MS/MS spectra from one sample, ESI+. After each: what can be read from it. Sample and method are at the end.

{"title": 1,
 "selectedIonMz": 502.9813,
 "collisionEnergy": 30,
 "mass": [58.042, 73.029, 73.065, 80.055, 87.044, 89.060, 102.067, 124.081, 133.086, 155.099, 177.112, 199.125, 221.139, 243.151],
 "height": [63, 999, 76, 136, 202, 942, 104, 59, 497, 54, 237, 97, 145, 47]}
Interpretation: Small ions: 89.060 C4H9O2+, 87.044 C4H7O2+, 73.065 C4H9O+, 73.029 C3H5O2+. No formula scored well. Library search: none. The spectrum may be mixed. Eluted at 617 s.

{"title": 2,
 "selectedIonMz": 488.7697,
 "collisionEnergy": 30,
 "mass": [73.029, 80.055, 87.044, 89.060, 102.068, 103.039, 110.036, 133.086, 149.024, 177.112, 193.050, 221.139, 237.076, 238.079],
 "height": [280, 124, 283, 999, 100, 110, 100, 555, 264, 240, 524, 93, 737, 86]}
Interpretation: Small ions: 103.039 C4H7O3+, 89.060 C4H9O2+, 87.044 C4H7O2+, 73.029 C3H5O2+. No formula scored well. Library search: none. The spectrum may be mixed. Eluted at 618 s.

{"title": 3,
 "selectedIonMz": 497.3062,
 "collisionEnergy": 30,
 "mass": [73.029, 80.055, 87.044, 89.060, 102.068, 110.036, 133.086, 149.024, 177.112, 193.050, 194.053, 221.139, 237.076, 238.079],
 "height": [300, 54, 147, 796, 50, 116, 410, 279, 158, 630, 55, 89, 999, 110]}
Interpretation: Small ions: 89.060 C4H9O2+, 87.044 C4H7O2+, 73.029 C3H5O2+. No formula scored well. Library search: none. The spectrum may be mixed. Eluted at 618 s.

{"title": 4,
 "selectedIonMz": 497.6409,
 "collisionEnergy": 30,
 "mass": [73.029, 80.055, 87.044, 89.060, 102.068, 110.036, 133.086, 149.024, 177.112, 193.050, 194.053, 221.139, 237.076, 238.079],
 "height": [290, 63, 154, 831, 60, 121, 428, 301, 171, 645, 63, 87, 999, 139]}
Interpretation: Small ions: 89.060 C4H9O2+, 87.044 C4H7O2+, 73.029 C3H5O2+. No formula scored well. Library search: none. The spectrum may be mixed. Eluted at 618 s.

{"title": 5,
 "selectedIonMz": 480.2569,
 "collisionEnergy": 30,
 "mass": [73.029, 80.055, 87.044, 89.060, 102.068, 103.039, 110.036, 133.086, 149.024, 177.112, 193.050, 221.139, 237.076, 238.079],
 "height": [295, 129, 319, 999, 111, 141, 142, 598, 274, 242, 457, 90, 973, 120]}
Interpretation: Ion formula probably C25H38NO8+. This spectrum alone may not be enough to confirm it. Confidence 0.60. The spectrum may be mixed. Eluted at 619 s.
Ranked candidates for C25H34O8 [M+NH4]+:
OCC1OC(OC(CCCCc2ccc(O)cc2)CCc2ccc(O)cc2)C(O)C(O)C1O, p=0.42
OCC1OC(Oc2ccc(CCCCC(O)CCc3ccc(O)cc3)cc2)C(O)C(O)C1O, p=0.04
other, p=0.54
Assigned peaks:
237.076 C12H13O5+
221.139 C10H21O5+
193.050 C10H9O4+
177.112 C8H17O4+
149.024 C8H5O3+
110.036 C6H6O2+•
103.039 C4H7O3+
89.060 C4H9O2+
87.044 C4H7O2+
73.029 C3H5O2+

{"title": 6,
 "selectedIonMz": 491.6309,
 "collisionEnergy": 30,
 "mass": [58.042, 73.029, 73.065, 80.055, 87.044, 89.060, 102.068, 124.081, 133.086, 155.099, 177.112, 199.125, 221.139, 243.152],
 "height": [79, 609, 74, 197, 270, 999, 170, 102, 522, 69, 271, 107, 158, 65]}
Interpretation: Small ions: 89.060 C4H9O2+, 87.044 C4H7O2+, 73.065 C4H9O+, 73.029 C3H5O2+. No formula scored well. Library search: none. The spectrum may be mixed. Eluted at 619 s.

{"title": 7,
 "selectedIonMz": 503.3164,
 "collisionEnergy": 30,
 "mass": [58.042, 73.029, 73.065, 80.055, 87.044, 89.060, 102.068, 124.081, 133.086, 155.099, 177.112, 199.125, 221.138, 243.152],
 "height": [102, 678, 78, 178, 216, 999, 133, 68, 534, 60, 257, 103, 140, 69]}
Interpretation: Small ions: 89.060 C4H9O2+, 87.044 C4H7O2+, 73.065 C4H9O+, 73.029 C3H5O2+. No formula scored well. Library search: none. The spectrum may be mixed. Eluted at 619 s.

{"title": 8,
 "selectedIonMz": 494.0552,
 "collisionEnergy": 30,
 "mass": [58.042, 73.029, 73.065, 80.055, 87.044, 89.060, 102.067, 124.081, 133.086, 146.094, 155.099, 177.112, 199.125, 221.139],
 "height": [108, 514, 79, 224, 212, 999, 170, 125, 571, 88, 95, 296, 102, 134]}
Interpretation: Small ions: 89.060 C4H9O2+, 87.044 C4H7O2+, 73.065 C4H9O+, 73.029 C3H5O2+. Candidate ion formulas, none certain: C13H21NO17P+ 0.15. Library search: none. The spectrum may be mixed. Eluted at 620 s.

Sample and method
MS platform: Thermo Scientific Q Exactive Plus
MassIVE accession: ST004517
